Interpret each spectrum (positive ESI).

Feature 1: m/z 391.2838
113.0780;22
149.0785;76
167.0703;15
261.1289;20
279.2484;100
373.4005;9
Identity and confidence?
Best ion formula, uncertain: C24H39O4+. This scan alone may not settle the call. Much of the strong signal is not assigned to this ion. Retention 4448 s.

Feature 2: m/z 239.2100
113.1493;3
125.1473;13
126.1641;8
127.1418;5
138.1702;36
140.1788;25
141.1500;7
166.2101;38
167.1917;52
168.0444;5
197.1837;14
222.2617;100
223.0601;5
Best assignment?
Best ion formula, uncertain: C14H27N2O+. This scan alone may not settle the call. Much of the strong signal is not assigned to this ion. Retention 4452 s.

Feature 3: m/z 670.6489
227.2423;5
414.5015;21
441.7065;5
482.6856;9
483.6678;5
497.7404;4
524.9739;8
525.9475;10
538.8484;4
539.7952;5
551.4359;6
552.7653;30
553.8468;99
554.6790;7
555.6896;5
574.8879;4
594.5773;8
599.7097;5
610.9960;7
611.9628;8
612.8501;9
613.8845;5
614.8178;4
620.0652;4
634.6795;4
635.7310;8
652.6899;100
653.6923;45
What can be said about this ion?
Best ion formula, uncertain: C45H84NO2+. This scan alone may not settle the call. Retention 4466 s.

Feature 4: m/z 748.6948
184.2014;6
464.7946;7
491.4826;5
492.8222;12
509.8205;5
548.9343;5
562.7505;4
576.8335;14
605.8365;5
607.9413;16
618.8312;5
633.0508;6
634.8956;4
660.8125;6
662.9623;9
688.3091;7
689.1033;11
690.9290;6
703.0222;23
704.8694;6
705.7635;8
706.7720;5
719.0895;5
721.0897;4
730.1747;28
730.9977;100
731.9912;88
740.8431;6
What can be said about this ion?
Best ion formula, uncertain: C51H90NO2+. Retention 4466 s.

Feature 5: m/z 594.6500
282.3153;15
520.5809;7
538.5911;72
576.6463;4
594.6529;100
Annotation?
Best ion formula, uncertain: C40H84NO+. Likely class: Organonitrogen compounds. Confidence 0.85. Retention 4469 s.
Possible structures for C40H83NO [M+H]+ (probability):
- CCCCCCCCCCCCCCCCCC[N+]([O-])(CCCCCCCCCCCCCCCCCC)C(C)(C)C (in silico) (0.05)
- N-butyl-N-octadecyloctadecan-1-amine oxide, CCCCCCCCCCCCCCCCCC[N+]([O-])(CCCC)CCCCCCCCCCCCCCCCCC (0.05)
- other (0.90)

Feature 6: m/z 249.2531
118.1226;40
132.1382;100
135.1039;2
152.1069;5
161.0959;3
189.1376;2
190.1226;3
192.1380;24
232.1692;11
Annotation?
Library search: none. No confident formula. Small ions: 132.1382 C7H18NO+, 118.1226 C6H16NO+. Retention 4480 s.

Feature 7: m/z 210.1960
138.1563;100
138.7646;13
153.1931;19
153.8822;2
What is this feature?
The ion is C12H24N3+. This scan alone may not settle the call. Much of the strong signal is not assigned to this ion. Retention 4483 s.

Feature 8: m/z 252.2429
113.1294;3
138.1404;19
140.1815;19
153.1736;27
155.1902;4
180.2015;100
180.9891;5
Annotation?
The ion is C15H30N3+. This scan alone may not settle the call. Much of the strong signal is not assigned to this ion. Retention 4494 s.

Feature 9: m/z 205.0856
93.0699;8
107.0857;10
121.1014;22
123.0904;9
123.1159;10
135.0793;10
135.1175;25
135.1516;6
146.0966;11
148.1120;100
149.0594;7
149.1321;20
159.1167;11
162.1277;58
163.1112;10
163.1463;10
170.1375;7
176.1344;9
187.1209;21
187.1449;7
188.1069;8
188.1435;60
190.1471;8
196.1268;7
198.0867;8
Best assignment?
Best ion formula, uncertain: C12H13O3+. This scan alone may not settle the call. Retention 4500 s.

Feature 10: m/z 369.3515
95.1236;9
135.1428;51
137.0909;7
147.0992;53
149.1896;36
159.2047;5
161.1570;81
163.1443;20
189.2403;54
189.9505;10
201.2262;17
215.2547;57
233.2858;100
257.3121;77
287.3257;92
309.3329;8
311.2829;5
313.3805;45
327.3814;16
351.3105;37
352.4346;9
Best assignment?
The ion is C27H45+. This scan alone may not settle the call. Much of the strong signal is not assigned to this ion. Retention 4505 s.

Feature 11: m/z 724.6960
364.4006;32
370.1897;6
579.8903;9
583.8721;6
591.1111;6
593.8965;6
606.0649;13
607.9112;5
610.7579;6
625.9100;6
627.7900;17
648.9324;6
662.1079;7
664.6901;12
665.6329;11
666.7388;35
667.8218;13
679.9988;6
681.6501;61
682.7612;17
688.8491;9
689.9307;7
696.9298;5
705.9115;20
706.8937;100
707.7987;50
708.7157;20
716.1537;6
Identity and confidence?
Best ion formula, uncertain: C49H90NO2+. This scan alone may not settle the call. Retention 4506 s.

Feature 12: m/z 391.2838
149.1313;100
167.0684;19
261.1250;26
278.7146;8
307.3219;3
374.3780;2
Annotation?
Best ion formula, uncertain: C24H39O4+. This scan alone may not settle the call. Retention 4510 s.

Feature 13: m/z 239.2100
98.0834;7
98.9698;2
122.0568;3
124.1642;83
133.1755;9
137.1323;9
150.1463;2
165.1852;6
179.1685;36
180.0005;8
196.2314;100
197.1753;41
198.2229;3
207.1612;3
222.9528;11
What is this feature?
The ion is C14H27N2O+. This scan alone may not settle the call. Much of the strong signal is not assigned to this ion. Retention 4516 s.

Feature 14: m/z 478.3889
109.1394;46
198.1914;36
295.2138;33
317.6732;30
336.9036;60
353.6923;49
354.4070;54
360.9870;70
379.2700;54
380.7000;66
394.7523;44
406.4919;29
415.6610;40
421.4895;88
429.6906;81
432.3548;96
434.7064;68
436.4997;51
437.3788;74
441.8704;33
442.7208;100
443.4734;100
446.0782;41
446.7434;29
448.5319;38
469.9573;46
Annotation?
Best ion formula, uncertain: C29H52NO4+. Retention 4520 s.

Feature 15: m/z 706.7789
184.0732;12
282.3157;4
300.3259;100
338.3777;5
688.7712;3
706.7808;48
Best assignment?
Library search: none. Tentative formulas, best first: C48H100NO+, score 0.89. Retention 4530 s.

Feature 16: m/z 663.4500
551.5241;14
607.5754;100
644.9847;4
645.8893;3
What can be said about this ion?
The ion is C42H64O4P+. This scan alone may not settle the call. Much of the strong signal is not assigned to this ion. Retention 4532 s.

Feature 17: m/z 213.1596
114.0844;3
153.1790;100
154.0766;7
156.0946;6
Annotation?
The ion is C11H21N2O2+. This scan alone may not settle the call. Much of the strong signal is not assigned to this ion. Retention 4537 s.

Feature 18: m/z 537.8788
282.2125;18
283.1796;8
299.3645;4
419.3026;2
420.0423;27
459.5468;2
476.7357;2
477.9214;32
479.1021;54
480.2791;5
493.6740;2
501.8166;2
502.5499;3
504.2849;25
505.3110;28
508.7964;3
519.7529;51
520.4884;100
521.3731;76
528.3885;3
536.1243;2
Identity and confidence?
Reads as inorganic or metal-containing ion. This scan alone may not settle the call. Confidence 0.78. Retention 4540 s.

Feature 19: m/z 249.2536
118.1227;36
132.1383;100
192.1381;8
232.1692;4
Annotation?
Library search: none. No confident formula. Small ions: 132.1383 C7H18NO+, 118.1227 C6H16NO+. Retention 4540 s.

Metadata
Species: Homo sapiens
Instrument: LTQ Orbitrap Velos
Preparation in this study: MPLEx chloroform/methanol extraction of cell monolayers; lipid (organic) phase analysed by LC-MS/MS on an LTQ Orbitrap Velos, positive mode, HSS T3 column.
Material: primary human airway epithelial cells
Time: 24 h
Treatment: icMERS-CoV infection
Method: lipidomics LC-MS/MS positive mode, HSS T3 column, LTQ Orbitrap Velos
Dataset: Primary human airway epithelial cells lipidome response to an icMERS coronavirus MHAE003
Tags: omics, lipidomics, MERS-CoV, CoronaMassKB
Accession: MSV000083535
